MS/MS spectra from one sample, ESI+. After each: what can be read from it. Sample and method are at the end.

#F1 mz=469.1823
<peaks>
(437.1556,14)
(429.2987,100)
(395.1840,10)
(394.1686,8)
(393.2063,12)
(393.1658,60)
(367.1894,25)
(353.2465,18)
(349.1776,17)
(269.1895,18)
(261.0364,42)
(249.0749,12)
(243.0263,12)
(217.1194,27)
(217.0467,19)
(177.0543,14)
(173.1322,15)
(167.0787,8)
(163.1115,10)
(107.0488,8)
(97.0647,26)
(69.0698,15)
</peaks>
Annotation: Likely formula C24H30O8 ([M+Na]+, ion C24H30NaO8+). RT 6.7 min.
Peaks: m/z 69.0698 C5H9+; m/z 97.0647 C6H9O+; m/z 107.0488 C7H7O+; m/z 163.1115 C11H15O+; m/z 173.1322 C13H17+; m/z 177.0543 C10H9O3+; m/z 217.0467 C10H10NaO4+; m/z 217.1194 C12H18NaO2+; m/z 243.0263 C11H8NaO5+; m/z 249.0749 C13H13O5+; m/z 261.0364 C11H10NaO6+; m/z 269.1895 C19H25O+; m/z 349.1776 C21H26NaO3+; m/z 367.1894 C23H27O4+; m/z 393.1658 C22H26NaO5+ loss of C2H4O3; m/z 395.1840 C24H27O5+ loss of H3NaO3; m/z 437.1556 C23H26NaO7+ loss of CH4O

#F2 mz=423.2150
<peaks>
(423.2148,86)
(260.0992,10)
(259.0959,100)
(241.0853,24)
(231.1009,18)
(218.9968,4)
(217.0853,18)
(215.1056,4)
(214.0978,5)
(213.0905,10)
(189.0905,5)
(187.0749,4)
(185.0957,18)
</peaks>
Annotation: Ranked ion formulas (unconfirmed): C26H31O5+, score 0.82; C18H35N2O7S+, score 0.17. If C26H31O5+: fragment formulas: 259.0959 C15H15O4+, 241.0853 C15H13O3+, 231.1009 C14H15O3+, 217.0853 C13H13O3+, 213.0905 C14H13O2+, 189.0905 C12H13O2+, 185.0957 C13H13O+. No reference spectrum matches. RT 6.7 min.

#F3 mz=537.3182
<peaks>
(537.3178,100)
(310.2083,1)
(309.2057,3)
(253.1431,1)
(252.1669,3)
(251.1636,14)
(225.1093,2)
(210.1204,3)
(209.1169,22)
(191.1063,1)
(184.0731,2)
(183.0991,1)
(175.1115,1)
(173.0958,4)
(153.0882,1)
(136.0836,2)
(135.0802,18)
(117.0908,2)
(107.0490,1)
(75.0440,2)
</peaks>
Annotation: Fragments with one fitting formula: 135.0802 C9H11O+, 117.0908 C6H13O2+, 75.0440 C3H7O2+. No confident formula. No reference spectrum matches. RT 6.8 min.

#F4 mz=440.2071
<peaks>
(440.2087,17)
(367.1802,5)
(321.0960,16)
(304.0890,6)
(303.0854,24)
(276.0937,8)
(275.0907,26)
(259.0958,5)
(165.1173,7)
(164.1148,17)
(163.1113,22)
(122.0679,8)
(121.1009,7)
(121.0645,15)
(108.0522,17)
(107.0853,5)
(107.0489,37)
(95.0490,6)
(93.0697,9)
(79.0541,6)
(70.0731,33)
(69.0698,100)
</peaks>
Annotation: Fragments with one fitting formula: 163.1113 C11H15O+, 121.0645 C8H9O+, 107.0853 C8H11+, 107.0489 C7H7O+, 95.0490 C6H7O+, 93.0697 C7H9+, 79.0541 C6H7+, 69.0698 C5H9+. No confident formula. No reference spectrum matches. RT 6.5 min.

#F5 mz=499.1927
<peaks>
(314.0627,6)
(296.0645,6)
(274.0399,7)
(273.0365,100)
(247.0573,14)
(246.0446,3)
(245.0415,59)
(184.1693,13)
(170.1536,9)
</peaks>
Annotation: Likely formula C25H32O9 ([M+Na]+, ion C25H32NaO9+). RT 6.7 min.
Peaks: m/z 245.0415 C11H10NaO5+; m/z 247.0573 C11H12NaO5+; m/z 273.0365 C12H10NaO6+

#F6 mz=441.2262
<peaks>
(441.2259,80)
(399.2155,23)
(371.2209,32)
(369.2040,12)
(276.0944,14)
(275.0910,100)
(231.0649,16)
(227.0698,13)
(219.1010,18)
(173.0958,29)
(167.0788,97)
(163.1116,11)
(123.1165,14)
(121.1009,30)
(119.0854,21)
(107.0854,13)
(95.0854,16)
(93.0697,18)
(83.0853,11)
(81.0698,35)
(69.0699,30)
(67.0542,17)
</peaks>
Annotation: Best ion formula, uncertain: C26H33O6+. RT 6.8 min.
Peaks: m/z 67.0542 C5H7+; m/z 69.0699 C5H9+; m/z 81.0698 C6H9+; m/z 83.0853 C6H11+; m/z 93.0697 C7H9+; m/z 95.0854 C7H11+; m/z 107.0854 C8H11+; m/z 119.0854 C9H11+; m/z 123.1165 C9H15+; m/z 163.1116 C11H15O+; m/z 173.0958 C12H13O+; m/z 219.1010 C13H15O3+; m/z 227.0698 C14H11O3+; m/z 231.0649 C13H11O4+; m/z 275.0910 C15H15O5+; m/z 369.2040 C23H29O4+ loss of C3H4O2; m/z 371.2209 C23H31O4+ loss of C3H2O2; m/z 399.2155 C24H31O5+ loss of C2H2O; m/z 441.2259 C26H33O6+ (precursor)

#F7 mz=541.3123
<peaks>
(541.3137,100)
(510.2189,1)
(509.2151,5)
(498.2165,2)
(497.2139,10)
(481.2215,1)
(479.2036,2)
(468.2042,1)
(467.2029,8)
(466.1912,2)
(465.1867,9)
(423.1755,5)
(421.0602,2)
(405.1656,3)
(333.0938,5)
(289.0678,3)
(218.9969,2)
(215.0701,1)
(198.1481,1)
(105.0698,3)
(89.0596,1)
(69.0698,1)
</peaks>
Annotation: The ion is C30H46NaO7+. A better scan would help confirm this. RT 6.8 min.

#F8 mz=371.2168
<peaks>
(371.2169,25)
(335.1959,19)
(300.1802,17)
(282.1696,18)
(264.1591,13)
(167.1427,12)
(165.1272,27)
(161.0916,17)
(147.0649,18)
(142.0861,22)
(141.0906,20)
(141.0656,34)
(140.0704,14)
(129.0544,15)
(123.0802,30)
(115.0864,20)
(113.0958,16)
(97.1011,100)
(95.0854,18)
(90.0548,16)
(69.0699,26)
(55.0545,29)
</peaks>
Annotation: Precursor loses 2 H2O to 335.1959. Ranked ion formulas (unconfirmed): C18H31N2O6+, score 0.80. The first would be C18H30N2O6 as [M+H]+. If C18H31N2O6+: fragments: 335.1959 C18H27N2O4+, 300.1802 C15H26NO5+, 282.1696 C15H24NO4+, 264.1591 C15H22NO3+, 167.1427 C11H19O+, 165.1272 C11H17O+, 161.0916 C6H13N2O3+, 147.0649 C6H11O4+, 142.0861 C7H12NO2+, 141.0906 C8H13O2+, 141.0656 C6H9N2O2+, 140.0704 C7H10NO2+, 129.0544 C6H9O3+, 123.0802 C8H11O+, 115.0864 C5H11N2O+, 113.0958 C7H13O+, 97.1011 C7H13+, 95.0854 C7H11+, 90.0548 C3H8NO2+, 69.0699 C5H9+, 55.0545 C4H7+. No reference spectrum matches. RT 6.8 min.

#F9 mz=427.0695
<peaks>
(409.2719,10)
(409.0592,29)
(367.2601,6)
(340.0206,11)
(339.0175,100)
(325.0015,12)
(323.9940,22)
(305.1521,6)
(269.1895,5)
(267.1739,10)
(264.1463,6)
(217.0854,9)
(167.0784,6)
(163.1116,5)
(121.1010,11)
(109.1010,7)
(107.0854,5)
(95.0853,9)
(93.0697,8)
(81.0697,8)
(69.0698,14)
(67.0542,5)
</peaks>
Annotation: Precursor loses H2O to 409.0592. Fragments with one fitting formula: 163.1116 C11H15O+, 109.1010 C8H13+, 107.0854 C8H11+, 95.0853 C7H11+, 93.0697 C7H9+, 81.0697 C6H9+, 69.0698 C5H9+, 67.0542 C5H7+. Ranked ion formulas (unconfirmed): C19H15N4O6S+, score 0.39. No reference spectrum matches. RT 6.6 min.

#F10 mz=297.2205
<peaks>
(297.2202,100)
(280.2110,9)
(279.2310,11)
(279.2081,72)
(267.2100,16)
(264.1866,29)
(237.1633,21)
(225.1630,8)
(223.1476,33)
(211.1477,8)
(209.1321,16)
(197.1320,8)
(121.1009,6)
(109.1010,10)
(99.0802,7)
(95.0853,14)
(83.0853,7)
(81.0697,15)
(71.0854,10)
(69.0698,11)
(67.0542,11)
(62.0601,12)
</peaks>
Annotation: The ion is C21H29O+. RT 6.5 min.
Peaks: m/z 67.0542 C5H7+; m/z 69.0698 C5H9+; m/z 71.0854 C5H11+; m/z 81.0697 C6H9+; m/z 83.0853 C6H11+; m/z 95.0853 C7H11+; m/z 99.0802 C6H11O+; m/z 109.1010 C8H13+; m/z 197.1320 C15H17+; m/z 209.1321 C16H17+ loss of C5H12O; m/z 211.1477 C16H19+ loss of C5H10O; m/z 223.1476 C17H19+ loss of C4H10O; m/z 225.1630 C17H21+ loss of C4H8O; m/z 237.1633 C18H21+ loss of C3H8O; m/z 264.1866 C20H24+•; m/z 267.2100 C20H27+ loss of CH2O; m/z 297.2202 C21H29O+ (precursor)

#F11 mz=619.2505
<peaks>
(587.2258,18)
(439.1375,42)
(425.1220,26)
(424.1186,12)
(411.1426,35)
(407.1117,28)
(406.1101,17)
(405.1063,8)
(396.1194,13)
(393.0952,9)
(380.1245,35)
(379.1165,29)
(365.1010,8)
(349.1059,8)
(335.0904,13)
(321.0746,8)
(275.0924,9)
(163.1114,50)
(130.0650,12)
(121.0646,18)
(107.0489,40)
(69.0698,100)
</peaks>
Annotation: Precursor loses CH4O to 587.2258. Fragments with one fitting formula: 163.1114 C11H15O+, 130.0650 C9H8N+, 121.0646 C8H9O+, 107.0489 C7H7O+, 69.0698 C5H9+. No confident formula. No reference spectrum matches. RT 6.8 min.

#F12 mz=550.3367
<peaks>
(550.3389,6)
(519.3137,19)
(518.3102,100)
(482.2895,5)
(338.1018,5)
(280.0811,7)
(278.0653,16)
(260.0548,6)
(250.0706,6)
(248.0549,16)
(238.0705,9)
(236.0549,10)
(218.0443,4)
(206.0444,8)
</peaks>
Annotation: Best ion formula, uncertain: C30H48NO8+. A better scan would help confirm this. RT 6.8 min.
Peaks: m/z 206.0444 C10H8NO4+; m/z 218.0443 C11H8NO4+; m/z 236.0549 C11H10NO5+; m/z 238.0705 C11H12NO5+; m/z 248.0549 C12H10NO5+; m/z 250.0706 C12H12NO5+; m/z 260.0548 C13H10NO5+; m/z 278.0653 C13H12NO6+; m/z 280.0811 C13H14NO6+; m/z 482.2895 C29H40NO5+ loss of CH8O3; m/z 518.3102 C29H44NO7+ loss of CH4O; m/z 550.3389 C30H48NO8+ (precursor)

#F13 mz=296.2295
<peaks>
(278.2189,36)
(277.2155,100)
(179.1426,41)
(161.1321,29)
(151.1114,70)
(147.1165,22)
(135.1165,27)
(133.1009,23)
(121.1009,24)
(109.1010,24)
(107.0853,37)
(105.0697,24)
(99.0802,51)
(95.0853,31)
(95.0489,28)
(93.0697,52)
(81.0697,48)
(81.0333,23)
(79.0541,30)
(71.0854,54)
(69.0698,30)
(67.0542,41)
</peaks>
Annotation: A weak lead: FA 18:3;O, C18H30O3, [M+H]+. What was isolated is the M+1 isotope of that ion. RT 6.8 min.

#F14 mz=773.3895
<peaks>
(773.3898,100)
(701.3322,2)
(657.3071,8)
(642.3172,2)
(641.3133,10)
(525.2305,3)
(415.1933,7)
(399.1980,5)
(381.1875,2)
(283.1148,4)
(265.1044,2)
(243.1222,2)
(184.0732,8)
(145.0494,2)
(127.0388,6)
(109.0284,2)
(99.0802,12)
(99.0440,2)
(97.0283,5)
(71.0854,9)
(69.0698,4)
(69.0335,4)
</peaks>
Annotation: Fragments with one fitting formula: 145.0494 C6H9O4+, 127.0388 C6H7O3+, 109.0284 C6H5O2+, 99.0802 C6H11O+, 99.0440 C5H7O2+, 97.0283 C5H5O2+, 71.0854 C5H11+, 69.0698 C5H9+, 69.0335 C4H5O+. No confident formula. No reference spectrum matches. RT 6.7 min.

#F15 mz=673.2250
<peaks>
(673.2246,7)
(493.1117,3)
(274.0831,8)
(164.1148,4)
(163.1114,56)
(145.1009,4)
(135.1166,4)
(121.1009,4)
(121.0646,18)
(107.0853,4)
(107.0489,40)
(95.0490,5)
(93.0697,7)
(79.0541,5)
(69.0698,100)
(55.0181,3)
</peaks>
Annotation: Fragments with one fitting formula: 163.1114 C11H15O+, 121.0646 C8H9O+, 107.0489 C7H7O+, 95.0490 C6H7O+, 93.0697 C7H9+, 79.0541 C6H7+, 69.0698 C5H9+. Ranked ion formulas (unconfirmed): C37H37O12+, score 0.23. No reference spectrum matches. RT 6.8 min.

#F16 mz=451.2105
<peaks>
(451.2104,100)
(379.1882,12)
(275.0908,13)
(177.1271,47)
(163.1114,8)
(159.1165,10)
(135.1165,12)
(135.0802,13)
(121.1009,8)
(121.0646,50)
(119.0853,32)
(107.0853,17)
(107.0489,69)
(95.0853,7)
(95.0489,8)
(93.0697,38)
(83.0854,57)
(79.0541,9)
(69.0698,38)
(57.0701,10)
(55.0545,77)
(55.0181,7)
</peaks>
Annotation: Best ion formula, uncertain: C27H31O6+. RT 6.8 min.
Peaks: m/z 55.0181 C3H3O+; m/z 55.0545 C4H7+; m/z 57.0701 C4H9+; m/z 69.0698 C5H9+; m/z 79.0541 C6H7+; m/z 83.0854 C6H11+; m/z 93.0697 C7H9+; m/z 95.0489 C6H7O+; m/z 95.0853 C7H11+; m/z 107.0489 C7H7O+; m/z 107.0853 C8H11+; m/z 119.0853 C9H11+; m/z 121.0646 C8H9O+; m/z 135.0802 C9H11O+; m/z 135.1165 C10H15+; m/z 159.1165 C12H15+; m/z 163.1114 C11H15O+; m/z 177.1271 C12H17O+; m/z 275.0908 C15H15O5+; m/z 451.2104 C27H31O6+ (precursor)

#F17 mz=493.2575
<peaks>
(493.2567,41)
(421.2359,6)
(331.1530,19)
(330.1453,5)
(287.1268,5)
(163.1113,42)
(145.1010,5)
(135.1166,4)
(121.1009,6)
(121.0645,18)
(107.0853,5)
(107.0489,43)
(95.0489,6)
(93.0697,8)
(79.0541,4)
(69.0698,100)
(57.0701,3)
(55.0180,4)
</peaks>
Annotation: Best ion formula, uncertain: C30H37O6+. A better scan would help confirm this. RT 6.8 min.
Peaks: m/z 69.0698 C5H9+; m/z 79.0541 C6H7+; m/z 93.0697 C7H9+; m/z 95.0489 C6H7O+; m/z 107.0489 C7H7O+; m/z 107.0853 C8H11+; m/z 121.0645 C8H9O+; m/z 145.1010 C11H13+; m/z 163.1113 C11H15O+; m/z 287.1268 C17H19O4+; m/z 331.1530 C19H23O5+; m/z 421.2359 C27H33O4+ loss of C3H4O2; m/z 493.2567 C30H37O6+ (precursor)

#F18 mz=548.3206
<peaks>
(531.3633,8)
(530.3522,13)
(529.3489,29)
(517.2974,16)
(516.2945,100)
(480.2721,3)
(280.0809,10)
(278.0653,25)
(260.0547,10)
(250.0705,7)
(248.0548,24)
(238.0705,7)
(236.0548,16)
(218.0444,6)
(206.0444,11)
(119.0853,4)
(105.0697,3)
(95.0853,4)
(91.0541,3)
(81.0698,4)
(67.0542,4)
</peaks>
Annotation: Best ion formula, uncertain: C30H46NO8+. RT 6.5 min.
Peaks: m/z 206.0444 C10H8NO4+; m/z 218.0444 C11H8NO4+; m/z 236.0548 C11H10NO5+; m/z 238.0705 C11H12NO5+; m/z 248.0548 C12H10NO5+; m/z 250.0705 C12H12NO5+; m/z 260.0547 C13H10NO5+; m/z 278.0653 C13H12NO6+; m/z 280.0809 C13H14NO6+; m/z 516.2945 C29H42NO7+ loss of CH4O

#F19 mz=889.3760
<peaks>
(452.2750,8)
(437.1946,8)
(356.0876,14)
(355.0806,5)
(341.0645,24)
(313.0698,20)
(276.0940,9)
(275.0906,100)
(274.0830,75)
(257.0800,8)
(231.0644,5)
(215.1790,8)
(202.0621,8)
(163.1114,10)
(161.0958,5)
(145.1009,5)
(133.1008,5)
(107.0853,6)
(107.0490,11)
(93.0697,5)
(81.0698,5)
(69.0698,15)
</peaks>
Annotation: Fragments with one fitting formula: 163.1114 C11H15O+, 145.1009 C11H13+, 107.0853 C8H11+, 107.0490 C7H7O+, 93.0697 C7H9+, 69.0698 C5H9+. No confident formula. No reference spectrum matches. RT 6.5 min.

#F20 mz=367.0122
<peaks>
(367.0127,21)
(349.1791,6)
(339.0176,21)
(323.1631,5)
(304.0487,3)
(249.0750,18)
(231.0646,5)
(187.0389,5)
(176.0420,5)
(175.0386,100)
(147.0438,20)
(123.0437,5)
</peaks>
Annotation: Precursor loses CO to 339.0176. Ranked ion formulas (unconfirmed): C17H13Cl2O5+, score 0.28. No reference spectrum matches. RT 6.5 min.

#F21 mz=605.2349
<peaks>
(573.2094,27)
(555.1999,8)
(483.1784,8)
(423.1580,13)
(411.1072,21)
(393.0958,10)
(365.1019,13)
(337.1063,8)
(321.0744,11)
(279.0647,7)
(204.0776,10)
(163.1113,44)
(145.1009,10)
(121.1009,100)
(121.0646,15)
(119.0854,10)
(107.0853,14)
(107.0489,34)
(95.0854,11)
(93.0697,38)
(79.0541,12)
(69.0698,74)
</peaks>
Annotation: Best ion formula, uncertain: C34H37O10+. A better scan would help confirm this. RT 6.4 min.
Peaks: m/z 69.0698 C5H9+; m/z 79.0541 C6H7+; m/z 93.0697 C7H9+; m/z 95.0854 C7H11+; m/z 107.0489 C7H7O+; m/z 107.0853 C8H11+; m/z 119.0854 C9H11+; m/z 121.0646 C8H9O+; m/z 145.1009 C11H13+; m/z 163.1113 C11H15O+; m/z 204.0776 C12H12O3+•; m/z 279.0647 C17H11O4+; m/z 321.0744 C19H13O5+; m/z 337.1063 C20H17O5+; m/z 365.1019 C21H17O6+; m/z 393.0958 C22H17O7+; m/z 411.1072 C22H19O8+; m/z 423.1580 C28H23O4+; m/z 483.1784 C30H27O6+; m/z 555.1999 C33H31O8+ loss of CH6O2; m/z 573.2094 C33H33O9+ loss of CH4O

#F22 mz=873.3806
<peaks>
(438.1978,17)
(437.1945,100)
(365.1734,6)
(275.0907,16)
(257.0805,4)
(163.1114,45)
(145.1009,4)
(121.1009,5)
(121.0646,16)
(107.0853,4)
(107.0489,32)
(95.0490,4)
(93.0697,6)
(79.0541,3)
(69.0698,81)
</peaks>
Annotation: Possibly a dimer of the ion at 437.1945. Fragments with one fitting formula: 163.1114 C11H15O+, 121.0646 C8H9O+, 107.0489 C7H7O+, 93.0697 C7H9+, 69.0698 C5H9+. No confident formula. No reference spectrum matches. RT 6.5 min.

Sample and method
Source: Alternaria
MS platform: Q Exactive
Preparation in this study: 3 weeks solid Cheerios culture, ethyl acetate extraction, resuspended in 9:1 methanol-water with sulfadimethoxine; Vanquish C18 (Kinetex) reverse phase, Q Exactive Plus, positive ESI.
Extract: ethyl acetate
Method: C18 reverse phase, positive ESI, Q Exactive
Time: 3 weeks
Material: fungal culture extract
Project: Chemical and Genetic Fungal Diversity
Tags: LCMS, ALTERNARIA
